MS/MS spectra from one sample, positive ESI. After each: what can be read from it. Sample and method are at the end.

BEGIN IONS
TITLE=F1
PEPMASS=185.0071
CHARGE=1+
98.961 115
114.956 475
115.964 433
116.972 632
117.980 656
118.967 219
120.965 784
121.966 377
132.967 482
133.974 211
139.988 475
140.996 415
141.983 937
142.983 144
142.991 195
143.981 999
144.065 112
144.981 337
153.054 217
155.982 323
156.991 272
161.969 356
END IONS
Likely inorganic or metal-containing ion. Confidence 0.80. It comes off at 9.3 min.

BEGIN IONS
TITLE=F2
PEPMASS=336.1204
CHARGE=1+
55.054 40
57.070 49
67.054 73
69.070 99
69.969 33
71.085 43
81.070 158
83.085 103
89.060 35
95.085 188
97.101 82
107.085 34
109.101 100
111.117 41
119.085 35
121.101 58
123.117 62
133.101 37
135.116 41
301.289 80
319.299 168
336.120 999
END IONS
Fragments with one fitting formula: 135.116 C10H15+, 133.101 C10H13+, 123.117 C9H15+, 121.101 C9H13+, 119.085 C9H11+, 111.117 C8H15+, 109.101 C8H13+, 107.085 C8H11+, 97.101 C7H13+, 95.085 C7H11+, 89.060 C4H9O2+, 83.085 C6H11+, 81.070 C6H9+, 71.085 C5H11+, 69.070 C5H9+, 67.054 C5H7+, 57.070 C4H9+, 55.054 C4H7+. Formula: undetermined. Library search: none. It comes off at 9.2 min.

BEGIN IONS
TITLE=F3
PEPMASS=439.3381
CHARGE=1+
50.900 22
57.070 42 C4H9+
57.962 17
71.085 38 C5H11+
76.889 21
89.060 75
95.086 25 C7H11+
121.079 20
439.339 999 C24H48NaO5+ (precursor)
END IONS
C24H48NaO5+; most likely C24H48O5 as [M+Na]+. No structure assigned. Another ion of the same compound would help confirm this. Confidence 0.77. It comes off at 9.1 min.

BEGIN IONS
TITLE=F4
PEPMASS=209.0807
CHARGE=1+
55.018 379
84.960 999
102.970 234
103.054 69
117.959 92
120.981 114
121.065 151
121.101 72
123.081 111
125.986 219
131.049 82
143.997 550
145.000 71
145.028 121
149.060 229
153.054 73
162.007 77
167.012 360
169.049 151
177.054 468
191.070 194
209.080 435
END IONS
The ion is C11H13O4+. It comes off at 7.0 min.

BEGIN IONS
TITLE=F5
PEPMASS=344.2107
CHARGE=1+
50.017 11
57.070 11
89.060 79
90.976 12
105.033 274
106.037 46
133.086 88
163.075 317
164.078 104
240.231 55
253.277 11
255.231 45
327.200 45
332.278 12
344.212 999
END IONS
Fragments with one fitting formula: 133.086 C6H13O3+, 89.060 C4H9O2+. Formula: undetermined. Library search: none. It comes off at 7.7 min.

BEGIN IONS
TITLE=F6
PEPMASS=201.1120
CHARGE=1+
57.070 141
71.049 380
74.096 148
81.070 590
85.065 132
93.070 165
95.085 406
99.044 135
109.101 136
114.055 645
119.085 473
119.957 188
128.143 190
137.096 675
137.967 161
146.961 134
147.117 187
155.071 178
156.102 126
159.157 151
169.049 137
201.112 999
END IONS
Mass differences fit C2H6O to 155.071, CH2O2 + H2O to 137.096. Fragments with one fitting formula: 155.071 C8H11O3+, 147.117 C11H15+, 137.096 C9H13O+, 109.101 C8H13+, 99.044 C5H7O2+, 95.085 C7H11+, 93.070 C7H9+, 85.065 C5H9O+, 81.070 C6H9+, 71.049 C4H7O+, 57.070 C4H9+. Formula: undetermined. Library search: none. It comes off at 7.2 min.

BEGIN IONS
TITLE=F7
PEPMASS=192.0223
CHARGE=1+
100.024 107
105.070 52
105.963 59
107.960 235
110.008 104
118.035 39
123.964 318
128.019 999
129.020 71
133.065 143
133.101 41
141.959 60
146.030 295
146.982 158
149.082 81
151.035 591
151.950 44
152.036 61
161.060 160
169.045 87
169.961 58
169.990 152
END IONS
Formula: undetermined. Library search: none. It comes off at 12.2 min.

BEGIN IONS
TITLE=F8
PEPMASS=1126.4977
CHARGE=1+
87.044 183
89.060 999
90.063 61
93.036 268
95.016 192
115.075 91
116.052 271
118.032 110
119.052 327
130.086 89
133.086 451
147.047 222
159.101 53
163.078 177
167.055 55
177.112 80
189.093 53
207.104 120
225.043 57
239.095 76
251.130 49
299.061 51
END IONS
Fragments with one fitting formula: 133.086 C6H13O3+, 130.086 C6H12NO2+, 115.075 C6H11O2+, 89.060 C4H9O2+, 87.044 C4H7O2+. Formula: undetermined. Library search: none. It comes off at 9.3 min.

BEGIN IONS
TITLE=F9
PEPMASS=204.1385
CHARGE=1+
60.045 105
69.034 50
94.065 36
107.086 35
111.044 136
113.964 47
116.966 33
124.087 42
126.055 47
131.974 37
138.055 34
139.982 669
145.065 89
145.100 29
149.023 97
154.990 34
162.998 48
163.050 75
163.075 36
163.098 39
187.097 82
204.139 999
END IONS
Mass differences fit C3H9N to 145.065. Fragments with one fitting formula: 163.098 C8H11N4+, 107.086 C8H11+, 94.065 C6H8N+, 69.034 C4H5O+, 60.045 C2H6NO+. Formula: undetermined. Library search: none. It comes off at 6.4 min.

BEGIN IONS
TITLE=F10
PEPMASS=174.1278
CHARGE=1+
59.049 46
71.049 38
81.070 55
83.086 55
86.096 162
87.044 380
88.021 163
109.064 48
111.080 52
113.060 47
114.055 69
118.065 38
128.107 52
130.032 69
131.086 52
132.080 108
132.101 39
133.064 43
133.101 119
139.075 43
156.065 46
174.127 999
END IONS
Ion formula probably C12H16N+. The call may need more than this one scan. It comes off at 8.0 min.

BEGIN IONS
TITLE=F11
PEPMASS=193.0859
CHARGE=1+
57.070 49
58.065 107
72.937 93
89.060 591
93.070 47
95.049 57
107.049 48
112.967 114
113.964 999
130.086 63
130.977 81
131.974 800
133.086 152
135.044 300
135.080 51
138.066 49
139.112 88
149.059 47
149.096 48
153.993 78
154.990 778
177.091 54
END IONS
Ion formula probably C11H13O3+. Some main peaks are unassigned, so the spectrum may be mixed. It comes off at 6.5 min.

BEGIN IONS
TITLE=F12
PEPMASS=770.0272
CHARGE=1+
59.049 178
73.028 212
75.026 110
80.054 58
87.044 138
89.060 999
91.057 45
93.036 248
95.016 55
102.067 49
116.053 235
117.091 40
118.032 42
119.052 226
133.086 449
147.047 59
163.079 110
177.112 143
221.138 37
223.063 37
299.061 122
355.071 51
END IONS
Fragments with one fitting formula: 133.086 C6H13O3+, 89.060 C4H9O2+, 87.044 C4H7O2+, 73.028 C3H5O2+, 59.049 C3H7O+. Formula: undetermined. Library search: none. It comes off at 10.5 min.

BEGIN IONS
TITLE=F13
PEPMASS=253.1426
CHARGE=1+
57.070 424 C4H9+
59.049 383 C3H7O+
67.054 271 C5H7+
69.070 479 C5H9+
71.049 300 C4H7O+
71.085 435 C5H11+
81.070 433 C6H9+
83.085 327 C6H11+
87.044 999 C4H7O2+
93.070 264 C7H9+
95.085 994 C7H11+
97.065 288 C6H9O+
97.101 246 C7H13+
99.044 390 C5H7O2+
107.085 325 C8H11+
109.101 427 C8H13+
123.116 256 C9H15+
125.059 349 C7H9O2+
137.133 279 C10H17+
178.991 344
235.132 358 C14H19O3+
235.170 371
END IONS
Ion formula probably C14H21O4+. Confidence 0.80. It comes off at 7.4 min.

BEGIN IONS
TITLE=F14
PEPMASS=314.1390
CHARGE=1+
91.054 106 C7H7+
105.033 68 C7H5O+
149.060 434 C9H9O2+
239.082 21
268.096 999 C16H14NO3+
269.099 86
286.107 552 C16H16NO4+
287.110 49
END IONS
[M+H]+ of C18H19NO4; probably Coumarin 314, CCOC(=O)c1cc2cc3c4c(c2oc1=O)CCCN4CCC3 or a near isomer. Class: Coumarins and derivatives. Confidence 0.84. It comes off at 9.7 min.
Candidates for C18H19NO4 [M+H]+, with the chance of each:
- Coumarin 314, CCOC(=O)c1cc2cc3c4c(c2oc1=O)CCCN4CCC3: 48%
- something else: 52%

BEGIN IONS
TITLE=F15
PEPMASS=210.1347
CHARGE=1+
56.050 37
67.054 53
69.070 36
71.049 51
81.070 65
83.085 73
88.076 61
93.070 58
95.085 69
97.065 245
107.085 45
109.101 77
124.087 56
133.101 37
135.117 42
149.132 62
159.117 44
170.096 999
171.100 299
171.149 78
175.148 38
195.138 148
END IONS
Ion formula probably C9H16N5O+. Another ion of the same compound would help confirm this. Some main peaks are unassigned, so the spectrum may be mixed. It comes off at 10.0 min.

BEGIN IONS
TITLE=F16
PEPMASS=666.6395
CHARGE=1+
311.294 999 C20H39O2+
312.297 143
666.638 230 C42H84NO4+ (precursor)
END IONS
Ion formula probably C42H84NO4+. Confidence 0.64. It comes off at 8.6 min.
Candidates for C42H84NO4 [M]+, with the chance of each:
- dimethylbis[2-(octadecanoyloxy)ethyl]azanium, CCCCCCCCCCCCCCCCCC(=O)OCC[N+](C)(C)CCOC(=O)CCCCCCCCCCCCCCCCC: 30%
- something else: 70%

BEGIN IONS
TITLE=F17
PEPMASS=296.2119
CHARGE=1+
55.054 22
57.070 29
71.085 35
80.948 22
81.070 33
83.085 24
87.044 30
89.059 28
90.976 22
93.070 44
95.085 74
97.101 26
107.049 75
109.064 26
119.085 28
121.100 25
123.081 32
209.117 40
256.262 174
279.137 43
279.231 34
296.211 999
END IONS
Fragments with one fitting formula: 119.085 C9H11+, 97.101 C7H13+, 95.085 C7H11+, 93.070 C7H9+, 89.059 C4H9O2+, 87.044 C4H7O2+, 83.085 C6H11+, 81.070 C6H9+, 71.085 C5H11+, 57.070 C4H9+, 55.054 C4H7+. Formula: undetermined. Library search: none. It comes off at 7.6 min.

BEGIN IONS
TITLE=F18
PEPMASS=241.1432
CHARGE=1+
55.054 72 C4H7+
57.070 81 C4H9+
67.054 66 C5H7+
69.070 79 C5H9+
81.070 237 C6H9+
83.085 64 C6H11+
89.059 86 C4H9O2+
93.069 56 C7H9+
95.085 339 C7H11+
97.065 79 C6H9O+
99.044 81 C5H7O2+
107.085 160 C8H11+
109.101 142 C8H13+
111.044 75 C6H7O2+
121.101 141 C9H13+
125.096 64 C8H13O+
135.117 63 C10H15+
181.049 80
200.201 999
223.132 77 C13H19O3+
223.169 69
241.141 67 C13H21O4+ (precursor)
END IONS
The ion is C13H21O4+. Confidence 0.92. It comes off at 8.7 min.

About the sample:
MS platform: Q Exactive
Study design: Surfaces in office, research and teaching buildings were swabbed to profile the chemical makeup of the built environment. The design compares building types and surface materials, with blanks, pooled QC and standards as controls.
Run type: standard
Method: C18 positive ESI Q Exactive Plus
Title: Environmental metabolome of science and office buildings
Tags: built environment
Repository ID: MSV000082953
